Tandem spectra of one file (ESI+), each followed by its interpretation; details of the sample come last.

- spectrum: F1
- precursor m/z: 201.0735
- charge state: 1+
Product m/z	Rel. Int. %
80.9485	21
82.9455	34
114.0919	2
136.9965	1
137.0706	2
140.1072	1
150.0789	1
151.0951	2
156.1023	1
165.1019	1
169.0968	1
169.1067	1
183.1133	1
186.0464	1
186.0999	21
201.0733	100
Ion formula probably C7H14NaO5+. The call may need more than this one scan. Retention 39 s.

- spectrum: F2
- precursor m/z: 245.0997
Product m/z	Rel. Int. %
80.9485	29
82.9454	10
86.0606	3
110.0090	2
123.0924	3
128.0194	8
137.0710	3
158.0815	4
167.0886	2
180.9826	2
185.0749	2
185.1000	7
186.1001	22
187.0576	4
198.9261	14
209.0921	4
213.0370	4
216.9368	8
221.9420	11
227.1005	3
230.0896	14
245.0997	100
By mass alone: 137.0710 C7H9N2O+, 123.0924 C7H11N2+, 86.0606 C4H8NO+. Retention 40 s.

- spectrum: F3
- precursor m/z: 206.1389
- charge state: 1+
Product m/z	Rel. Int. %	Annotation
83.0498	4	C5H7O+
84.0813	5	C5H10N+
85.0290	4	C4H5O2+
87.0446	4	C4H7O2+
88.0763	18	C4H10NO+
98.0605	23	C5H8NO+
98.0968	5	C6H12N+
99.0445	4	C5H7O2+
100.0761	5	C5H10NO+
112.0761	11	C6H10NO+ loss of C3H10O3
114.0917	4	C6H12NO+ loss of C3H8O3
116.0709	13	C5H10NO2+ loss of C4H10O2
118.0866	6	C5H12NO2+ loss of C4H8O2
132.1020	8	C6H14NO2+ loss of C3H6O2
142.0863	9	C7H12NO2+ loss of C2H8O2
156.1020	8	C8H14NO2+ loss of CH6O2
160.1120	4
164.9205	11
174.1126	41	C8H16NO3+ loss of CH4O
188.1074	6
188.1282	7	C9H18NO3+ loss of H2O
206.1385	100	C9H20NO4+ precursor
Likely formula C9H19NO4 ([M+H]+, ion C9H20NO4+). A better scan would help confirm this. Estimated probability 0.74. Retention 40 s.
Possible structures for C9H19NO4 [M+H]+ (probability): 4-(dimethylamino)-2-methoxy-6-methyloxane-3,5-diol, COC1OC(C)C(O)C(N(C)C)C1O: 22%; not listed: 78%

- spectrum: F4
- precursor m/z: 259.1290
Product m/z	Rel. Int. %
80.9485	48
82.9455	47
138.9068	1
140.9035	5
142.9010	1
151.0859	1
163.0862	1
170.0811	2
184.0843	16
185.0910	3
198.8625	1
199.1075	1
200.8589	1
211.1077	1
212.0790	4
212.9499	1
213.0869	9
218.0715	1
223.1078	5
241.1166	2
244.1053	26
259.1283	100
Likely formula C11H18N2O5 ([M+H]+, ion C11H19N2O5+). Retention 41 s.

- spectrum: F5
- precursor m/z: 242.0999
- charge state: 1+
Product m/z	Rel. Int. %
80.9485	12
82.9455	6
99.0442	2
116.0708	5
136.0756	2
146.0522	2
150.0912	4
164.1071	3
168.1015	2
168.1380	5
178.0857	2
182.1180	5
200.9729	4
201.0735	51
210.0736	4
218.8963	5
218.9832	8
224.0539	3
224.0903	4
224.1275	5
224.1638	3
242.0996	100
By mass alone: 116.0708 C5H10NO2+. Tentative formulas, best first: C15H16NS+ (score 0.10, explains 15%). Retention 42 s.

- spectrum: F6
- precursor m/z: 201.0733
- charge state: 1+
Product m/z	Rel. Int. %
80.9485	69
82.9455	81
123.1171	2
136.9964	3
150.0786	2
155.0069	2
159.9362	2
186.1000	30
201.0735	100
Ion formula probably C7H14NaO5+. The call may need more than this one scan. Much of the strong signal is not assigned to this ion. Retention 45 s.

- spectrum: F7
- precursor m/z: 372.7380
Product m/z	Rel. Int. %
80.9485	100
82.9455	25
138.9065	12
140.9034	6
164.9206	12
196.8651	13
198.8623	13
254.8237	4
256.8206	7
Likely inorganic or metal-containing ion. Estimated probability 0.80. Retention 45 s.

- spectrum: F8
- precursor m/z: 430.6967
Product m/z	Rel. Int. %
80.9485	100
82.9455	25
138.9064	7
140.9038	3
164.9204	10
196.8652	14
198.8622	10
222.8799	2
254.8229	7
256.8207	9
Likely inorganic or metal-containing ion. Estimated probability 0.80. Retention 45 s.

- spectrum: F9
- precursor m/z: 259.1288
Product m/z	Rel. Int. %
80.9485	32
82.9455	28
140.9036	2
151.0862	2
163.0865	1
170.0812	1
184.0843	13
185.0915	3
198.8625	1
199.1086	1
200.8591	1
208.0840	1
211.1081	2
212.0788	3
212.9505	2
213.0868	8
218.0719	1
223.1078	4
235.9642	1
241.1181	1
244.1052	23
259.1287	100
Likely formula C11H18N2O5 ([M+H]+, ion C11H19N2O5+). Retention 47 s.

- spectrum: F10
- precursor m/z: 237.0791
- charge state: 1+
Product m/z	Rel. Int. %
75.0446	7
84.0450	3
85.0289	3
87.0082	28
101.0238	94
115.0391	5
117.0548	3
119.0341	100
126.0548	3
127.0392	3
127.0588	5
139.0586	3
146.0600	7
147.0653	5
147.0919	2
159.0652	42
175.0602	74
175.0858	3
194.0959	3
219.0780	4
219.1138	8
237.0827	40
Tentative formulas, best first: C9H17O5S+ (score 0.85, explains 74%). If right, neutral C9H16O5S, [M+H]+. If C9H17O5S+: fragments: 175.0602 C7H11O5+, 159.0652 C7H11O4+, 147.0653 C6H11O4+, 127.0588 C7H11S+, 119.0341 C4H7O4+, 115.0391 C5H7O3+, 101.0238 C4H5O3+, 87.0082 C3H3O3+, 75.0446 C3H7O2+. Retention 55 s.

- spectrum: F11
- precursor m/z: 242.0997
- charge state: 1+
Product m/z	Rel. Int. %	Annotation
124.0752	1
135.0802	2
138.0547	2
140.0704	1
151.0756	2	C9H11O2+ loss of H6NNaO3
152.0702	1
156.1017	1
178.0490	1
178.0858	4
182.0449	3
182.0800	2
182.1163	3
196.0600	1
196.0964	1
201.0734	54	C7H14NaO5+ loss of C2H3N
206.1169	1
210.0737	5	C8H13NNaO4+ loss of CH4O
224.0553	2
224.0893	5	C9H15NNaO4+ loss of H2O
224.1252	4
224.1645	1
242.0993	100	C9H17NNaO5+ precursor
Ion formula probably C9H17NNaO5+. A better scan would help confirm this. Estimated probability 0.75. Retention 56 s.

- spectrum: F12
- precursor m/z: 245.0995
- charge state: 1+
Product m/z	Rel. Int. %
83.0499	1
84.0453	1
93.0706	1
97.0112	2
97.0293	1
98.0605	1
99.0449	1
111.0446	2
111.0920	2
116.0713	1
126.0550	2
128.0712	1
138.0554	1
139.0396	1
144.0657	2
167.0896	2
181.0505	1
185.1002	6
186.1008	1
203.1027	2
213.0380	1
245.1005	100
By mass alone: 138.0554 C7H8NO2+, 128.0712 C6H10NO2+, 126.0550 C6H8NO2+, 111.0920 C6H11N2+, 98.0605 C5H8NO+, 93.0706 C7H9+. Retention 57 s.

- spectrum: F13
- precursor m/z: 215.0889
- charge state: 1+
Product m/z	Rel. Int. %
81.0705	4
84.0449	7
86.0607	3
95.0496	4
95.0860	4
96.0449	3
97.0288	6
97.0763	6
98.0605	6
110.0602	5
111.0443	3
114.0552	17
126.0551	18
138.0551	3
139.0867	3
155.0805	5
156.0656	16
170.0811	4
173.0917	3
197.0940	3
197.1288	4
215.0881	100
By mass alone: 156.0656 C7H10NO3+, 139.0867 C7H11N2O+, 138.0551 C7H8NO2+, 110.0602 C6H8NO+, 98.0605 C5H8NO+, 97.0763 C5H9N2+, 96.0449 C5H6NO+, 84.0449 C4H6NO+. Retention 57 s.

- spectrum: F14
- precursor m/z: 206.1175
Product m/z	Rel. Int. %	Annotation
83.0497	3	C5H7O+
86.0605	3	C4H8NO+
88.0762	7	C4H10NO+
97.0288	3	C5H5O2+
97.0652	8	C6H9O+
98.0605	11	C5H8NO+
99.0445	22	C5H7O2+
100.0762	3	C5H10NO+
102.0554	2	C4H8NO2+
112.0760	6	C6H10NO+ loss of C6H6O
113.0600	3	C6H9O2+ loss of C6H7N
114.0552	8	C5H8NO2+ loss of C7H8
118.0865	14	C5H12NO2+ loss of C7H4
132.1020	5
142.0864	4	C7H12NO2+ loss of C5H4
156.0655	10
156.1018	3	C8H14NO2+ loss of C4H2
160.1118	2	C11H14N+ loss of CH2O2
174.0768	2
174.1125	15
188.1068	7	C12H14NO+ loss of H2O
206.1179	100	C12H16NO2+ precursor
Ion formula probably C12H16NO2+. Estimated probability 0.81. Retention 63 s.

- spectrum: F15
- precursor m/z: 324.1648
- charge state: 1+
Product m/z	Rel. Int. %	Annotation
84.0450	29	C4H6NO+
85.0289	16	C4H5O2+
87.0446	29	C4H7O2+
95.0608	19
96.0689	17
98.0605	26	C5H8NO+
100.0763	17	C5H10NO+
111.0445	19	C6H7O2+
116.0708	18	C5H10NO2+
127.0316	20
128.0706	18	C6H10NO2+
130.0865	73	C6H12NO2+
146.0812	100	C6H12NO3+
160.0968	17	C7H14NO3+
193.0428	33
249.0705	13
274.1283	17
292.1389	69	C12H22NO7+ loss of CH4O
306.1021	23
306.1529	21
307.0923	17
307.1244	17
Likely formula C13H25NO8 ([M+H]+, ion C13H26NO8+). Class: Organooxygen compounds. A better scan would help confirm this. Estimated probability 0.90. Retention 65 s.

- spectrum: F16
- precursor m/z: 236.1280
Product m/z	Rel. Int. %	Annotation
83.0499	2	C5H7O+
86.0607	2	C4H8NO+
98.0606	2	C5H8NO+
110.0603	4	C6H8NO+
111.0443	4	C6H7O2+
126.0552	3	C6H8NO2+
128.0708	3	C6H10NO2+
138.0549	2	C7H8NO2+ loss of C6H10O
144.0653	2	C6H10NO3+ loss of C7H8
162.0913	2	C10H12NO+ loss of C3H6O2
168.0654	2	C8H10NO3+ loss of C5H8
176.1067	5	C11H14NO+ loss of C2H4O2
186.0761	3
190.0857	2
190.1223	2	C12H16NO+ loss of CH2O2
192.1011	2
204.0866	5
204.1226	2
208.0240	8
218.0804	2
218.1180	5	C13H16NO2+ loss of H2O
236.1279	100	C13H18NO3+ precursor
The ion is C13H18NO3+. Estimated probability 0.94. Retention 65 s.

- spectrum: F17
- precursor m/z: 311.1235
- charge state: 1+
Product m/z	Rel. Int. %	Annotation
122.0715	2
201.1024	2	C12H13N2O+
203.1189	5	C12H15N2O+
204.1020	2	C12H14NO2+
209.1170	6	C12H17O3+
229.0984	4	C13H13N2O2+ loss of CH6O4
231.1132	10	C13H15N2O2+ loss of CH4O4
233.0923	2	C12H13N2O3+ loss of C2H6O3
237.1128	4	C13H17O4+ loss of CH2N2O2
247.1084	10	C13H15N2O3+ loss of CH2O2 + H2O
248.0928	3	C13H14NO4+ loss of CH5NO2
249.1228	5
251.1036	3	C12H15N2O4+ loss of C2H4O2
257.0926	3	C14H13N2O3+ loss of 3 H2O
265.1193	8	C13H17N2O4+ loss of CH2O2
275.1026	20	C14H15N2O4+ loss of 2 H2O
276.0877	2	C14H14NO5+ loss of H2O + NH3
293.0772	4
293.1129	52
293.1494	5
294.0993	4
311.1247	100	C14H19N2O6+ precursor
Likely formula C14H18N2O6 ([M+H]+, ion C14H19N2O6+). Estimated probability 0.85. Retention 66 s.

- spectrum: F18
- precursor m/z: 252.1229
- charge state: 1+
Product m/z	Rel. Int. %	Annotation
111.0444	7	C6H7O2+
124.0760	13	C7H10NO+
127.0392	5	C6H7O3+
162.0549	4	C9H8NO2+ loss of C4H10O2
162.0910	3	C10H12NO+ loss of C3H6O3
178.0866	2	C10H12NO2+ loss of C3H6O2
188.1064	3
192.1011	3
192.1383	7
194.1041	2
199.0607	2
202.0501	3
206.0822	3	C11H12NO3+ loss of C2H6O
206.1171	8	C12H16NO2+ loss of CH2O2
208.0605	3	C10H10NO4+ loss of C3H8
208.0976	2	C11H14NO3+ loss of C2H4O
220.0601	3
220.0978	3	C12H14NO3+ loss of CH4O
234.0755	6
234.1124	30	C13H16NO3+ loss of H2O
234.1470	5
252.1241	100	C13H18NO4+ precursor
Likely formula C13H17NO4 ([M+H]+, ion C13H18NO4+). Estimated probability 0.86. Retention 69 s.

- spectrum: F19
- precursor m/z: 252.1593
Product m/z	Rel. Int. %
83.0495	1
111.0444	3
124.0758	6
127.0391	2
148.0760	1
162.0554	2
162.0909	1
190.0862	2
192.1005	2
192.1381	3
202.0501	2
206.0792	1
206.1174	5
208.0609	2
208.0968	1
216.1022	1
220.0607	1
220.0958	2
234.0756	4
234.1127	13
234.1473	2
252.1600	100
Ion formula probably C14H22NO3+. A better scan would help confirm this. Retention 70 s.

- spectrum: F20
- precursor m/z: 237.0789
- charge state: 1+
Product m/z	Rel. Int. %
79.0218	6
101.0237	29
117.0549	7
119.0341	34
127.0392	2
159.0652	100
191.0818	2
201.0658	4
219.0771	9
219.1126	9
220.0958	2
Tentative formulas, best first: C9H17O5S+ (score 0.84, explains 71%). If right, neutral C9H16O5S, [M+H]+. If C9H17O5S+: fragments: 159.0652 C7H11O4+, 119.0341 C4H7O4+, 117.0549 C5H9O3+, 101.0237 C4H5O3+, 79.0218 C2H7OS+. Retention 70 s.

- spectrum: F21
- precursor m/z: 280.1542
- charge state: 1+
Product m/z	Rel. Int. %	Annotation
83.0497	2	C5H7O+
85.0290	1	C4H5O2+
110.0606	1	C6H8NO+
111.0446	2	C6H7O2+
120.0654	2	C4H10NO3+
139.0393	1	C7H7O3+
153.0547	1	C8H9O3+
162.0916	1	C10H12NO+
170.0815	2	C8H12NO3+
212.0912	2
216.1024	1	C13H14NO2+ loss of C2H8O2
220.1322	2
230.1024	3
234.1113	2
234.1499	1	C14H20NO2+ loss of CH2O2
248.1126	4
252.0870	1
262.0732	2
262.1049	4
262.1477	2
263.1017	2
280.1552	100	C15H22NO4+ precursor
Ion formula probably C15H22NO4+. Estimated probability 0.77. Retention 70 s.

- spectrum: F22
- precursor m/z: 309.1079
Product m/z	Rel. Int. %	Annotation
83.0498	4	C5H7O+
85.0289	6	C4H5O2+
87.0446	5	C4H7O2+
97.0289	4	C5H5O2+
99.0445	4	C5H7O2+
111.0442	7	C6H7O2+
124.1122	16	C8H14N+
126.0549	4	C6H8NO2+
144.0653	5	C6H10NO3+
202.0864	4	C12H12NO2+
219.1131	4	C12H15N2O2+ loss of C2H2O4
245.0939	6
247.1079	6	C13H15N2O3+ loss of CH2O3
249.0873	5	C12H13N2O4+ loss of C2H4O2
263.1030	9	C13H15N2O4+ loss of CH2O2
265.1188	4	C13H17N2O4+ loss of CO2
273.0872	21	C14H13N2O4+ loss of 2 H2O
291.0977	41	C14H15N2O5+ loss of H2O
291.1342	18
292.0823	4	C14H14NO6+ loss of NH3
292.1221	4
309.1086	100	C14H17N2O6+ precursor
Likely formula C14H16N2O6 ([M+H]+, ion C14H17N2O6+). Estimated probability 0.80. Retention 71 s.

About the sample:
Source given for the study: environmental samples
Acquired on: Q Exactive
Run details: storage ph: 2; time: 20 h; material: seawater extracted on PPL resin; setting: coastal seawater pier; treatment: xenobiotic mix spike; dose: 10 ng
Dataset: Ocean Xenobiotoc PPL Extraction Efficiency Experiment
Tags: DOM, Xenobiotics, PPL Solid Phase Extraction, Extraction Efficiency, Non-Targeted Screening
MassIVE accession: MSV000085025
